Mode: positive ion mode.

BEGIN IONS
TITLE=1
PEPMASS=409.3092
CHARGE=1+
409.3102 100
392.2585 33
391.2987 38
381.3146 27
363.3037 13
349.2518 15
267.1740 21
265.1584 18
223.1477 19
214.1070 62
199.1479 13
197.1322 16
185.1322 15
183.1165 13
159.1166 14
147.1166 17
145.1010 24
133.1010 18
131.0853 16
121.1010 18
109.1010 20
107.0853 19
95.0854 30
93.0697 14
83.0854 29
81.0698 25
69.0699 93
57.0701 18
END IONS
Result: Ion formula C28H41O2+; adduct and structure open. This scan alone may not settle the call. Confidence 0.98. RT = 7.2 min.
Peak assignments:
409.3102: precursor
391.2987: C28H39O+ loss of H2O
381.3146: C27H41O+ loss of CO
363.3037: C27H39+ loss of CH2O2
349.2518: C25H33O+ loss of C3H8O
267.1740: C19H23O+ loss of C9H18O
265.1584: C19H21O+ loss of C9H20O
223.1477: C17H19+ loss of C11H22O2
199.1479: C15H19+
197.1322: C15H17+
185.1322: C14H17+
183.1165: C14H15+
159.1166: C12H15+
147.1166: C11H15+
145.1010: C11H13+
133.1010: C10H13+
131.0853: C10H11+
121.1010: C9H13+
109.1010: C8H13+
107.0853: C8H11+
95.0854: C7H11+
93.0697: C7H9+
83.0854: C6H11+
81.0698: C6H9+
69.0699: C5H9+
57.0701: C4H9+

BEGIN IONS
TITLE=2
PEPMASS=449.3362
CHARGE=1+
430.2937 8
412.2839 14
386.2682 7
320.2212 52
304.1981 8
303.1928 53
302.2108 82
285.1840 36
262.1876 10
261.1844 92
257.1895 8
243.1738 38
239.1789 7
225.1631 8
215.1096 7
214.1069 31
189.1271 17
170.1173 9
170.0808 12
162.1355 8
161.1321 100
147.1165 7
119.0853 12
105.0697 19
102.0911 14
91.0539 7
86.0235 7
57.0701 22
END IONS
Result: Formula candidates: C26H45N2O4+ (score 0.63, explains 81%). Top candidate: [M+H]+ of C26H44N2O4. If C26H45N2O4+: fragments: 386.2682 C24H36NO3+, 320.2212 C19H30NO3+, 302.2108 C19H28NO2+, 261.1844 C17H25O2+, 257.1895 C18H25O+, 243.1738 C17H23O+, 239.1789 C18H23+, 225.1631 C17H21+, 214.1069 C10H16NO4+, 189.1271 C13H17O+, 170.1173 C9H16NO2+, 170.0808 C8H12NO3+, 161.1321 C12H17+, 147.1165 C11H15+, 119.0853 C9H11+, 105.0697 C8H9+, 102.0911 C5H12NO+, 91.0539 C7H7+, 86.0235 C3H4NO2+, 57.0701 C4H9+. RT = 7.2 min

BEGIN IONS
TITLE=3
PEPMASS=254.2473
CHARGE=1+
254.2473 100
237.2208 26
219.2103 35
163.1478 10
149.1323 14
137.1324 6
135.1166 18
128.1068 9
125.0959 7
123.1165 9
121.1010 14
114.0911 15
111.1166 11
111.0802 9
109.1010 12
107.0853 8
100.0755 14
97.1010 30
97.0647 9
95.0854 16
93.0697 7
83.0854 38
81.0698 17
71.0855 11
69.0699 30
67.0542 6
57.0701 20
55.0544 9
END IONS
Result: Likely formula C16H31NO ([M+H]+, ion C16H32NO+). Class: Fatty Acyls. Confidence 0.75. RT = 7.2 min.
Peak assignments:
254.2473: precursor
237.2208: C16H29O+ loss of NH3
219.2103: C16H27+ loss of H2O + NH3
137.1324: C10H17+ loss of C6H15NO
135.1166: C10H15+ loss of C6H17NO
128.1068: C7H14NO+ loss of C9H18
125.0959: C8H13O+ loss of C8H19N
123.1165: C9H15+ loss of C7H17NO
121.1010: C9H13+ loss of C7H19NO
114.0911: C6H12NO+ loss of C10H20
111.1166: C8H15+ loss of C8H17NO
111.0802: C7H11O+ loss of C9H21N
109.1010: C8H13+ loss of C8H19NO
107.0853: C8H11+ loss of C8H21NO
100.0755: C5H10NO+ loss of C11H22
97.1010: C7H13+ loss of C9H19NO
97.0647: C6H9O+ loss of C10H23N
95.0854: C7H11+ loss of C9H21NO
93.0697: C7H9+ loss of C9H23NO
83.0854: C6H11+ loss of C10H21NO
81.0698: C6H9+ loss of C10H23NO
71.0855: C5H11+ loss of C11H21NO
69.0699: C5H9+ loss of C11H23NO
67.0542: C5H7+ loss of C11H25NO
57.0701: C4H9+ loss of C12H23NO
55.0544: C4H7+ loss of C12H25NO

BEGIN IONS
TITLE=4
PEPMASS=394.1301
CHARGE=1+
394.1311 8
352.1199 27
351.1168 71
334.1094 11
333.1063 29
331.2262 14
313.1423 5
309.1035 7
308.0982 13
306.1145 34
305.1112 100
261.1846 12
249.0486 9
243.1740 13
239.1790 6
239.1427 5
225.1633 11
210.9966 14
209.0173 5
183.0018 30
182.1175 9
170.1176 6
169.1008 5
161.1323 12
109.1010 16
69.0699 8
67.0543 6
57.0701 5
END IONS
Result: By mass alone: 170.1176 C9H16NO2+, 169.1008 C13H13+, 161.1323 C12H17+, 109.1010 C8H13+, 69.0699 C5H9+, 67.0543 C5H7+, 57.0701 C4H9+. RT = 7.2 min

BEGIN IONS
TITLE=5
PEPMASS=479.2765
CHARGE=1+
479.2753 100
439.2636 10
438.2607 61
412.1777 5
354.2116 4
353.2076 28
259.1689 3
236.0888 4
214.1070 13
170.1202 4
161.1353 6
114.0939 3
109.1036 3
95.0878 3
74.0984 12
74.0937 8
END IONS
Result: Ion formula probably C28H40NaO5+. This scan alone may not settle the call. RT = 7.2 min

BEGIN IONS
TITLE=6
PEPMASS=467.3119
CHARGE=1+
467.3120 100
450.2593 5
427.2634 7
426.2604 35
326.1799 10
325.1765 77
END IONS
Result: Ion formula probably C28H44NaO4+. Confidence 0.64. RT = 7.2 min.
Peak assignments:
467.3120: precursor
325.1765: C19H26NaO3+ loss of C9H18O

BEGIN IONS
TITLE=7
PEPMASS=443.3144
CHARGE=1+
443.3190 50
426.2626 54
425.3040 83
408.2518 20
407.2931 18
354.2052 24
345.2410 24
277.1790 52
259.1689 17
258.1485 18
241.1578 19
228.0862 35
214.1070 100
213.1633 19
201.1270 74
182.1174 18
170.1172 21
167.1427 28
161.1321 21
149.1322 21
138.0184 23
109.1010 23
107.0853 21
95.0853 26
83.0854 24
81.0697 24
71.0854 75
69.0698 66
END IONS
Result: Losses from the precursor: H2O to 425.3040, 2 H2O to 407.2931. By mass alone: 170.1172 C9H16NO2+, 167.1427 C11H19O+, 161.1321 C12H17+, 149.1322 C11H17+, 109.1010 C8H13+, 107.0853 C8H11+, 95.0853 C7H11+, 83.0854 C6H11+, 81.0697 C6H9+, 71.0854 C5H11+, 69.0698 C5H9+. RT = 7.2 min

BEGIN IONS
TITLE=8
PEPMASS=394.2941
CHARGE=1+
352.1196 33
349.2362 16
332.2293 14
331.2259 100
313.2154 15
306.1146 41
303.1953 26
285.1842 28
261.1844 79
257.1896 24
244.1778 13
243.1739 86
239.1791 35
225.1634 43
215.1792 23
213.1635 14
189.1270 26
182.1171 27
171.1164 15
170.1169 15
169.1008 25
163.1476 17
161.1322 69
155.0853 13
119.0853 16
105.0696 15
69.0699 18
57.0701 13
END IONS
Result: Ion formula C23H40NO4+; adduct and structure open. This scan alone may not settle the call. Confidence 0.94. RT = 7.2 min.
Peak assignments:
349.2362: C21H33O4+ loss of C2H7N
331.2259: C21H31O3+ loss of C2H9NO
313.2154: C21H29O2+ loss of C2H11NO2
261.1844: C17H25O2+ loss of C6H15NO2
215.1792: C16H23+ loss of C7H17NO4
213.1635: C16H21+ loss of C7H19NO4
189.1270: C13H17O+
182.1171: C10H16NO2+
171.1164: C13H15+
170.1169: C9H16NO2+
169.1008: C13H13+
163.1476: C12H19+
161.1322: C12H17+
155.0853: C12H11+
119.0853: C9H11+
105.0696: C8H9+
69.0699: C5H9+
57.0701: C4H9+

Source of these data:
Sample origin: Alternaria
Instrument: Q Exactive
Study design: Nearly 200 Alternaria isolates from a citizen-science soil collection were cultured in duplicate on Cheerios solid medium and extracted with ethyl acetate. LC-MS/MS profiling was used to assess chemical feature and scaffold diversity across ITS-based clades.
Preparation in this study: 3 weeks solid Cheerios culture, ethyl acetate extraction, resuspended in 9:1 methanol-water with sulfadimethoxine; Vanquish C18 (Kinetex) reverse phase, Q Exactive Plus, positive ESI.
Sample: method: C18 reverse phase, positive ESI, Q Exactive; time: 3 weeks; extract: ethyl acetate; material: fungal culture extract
Study: Chemical and Genetic Fungal Diversity
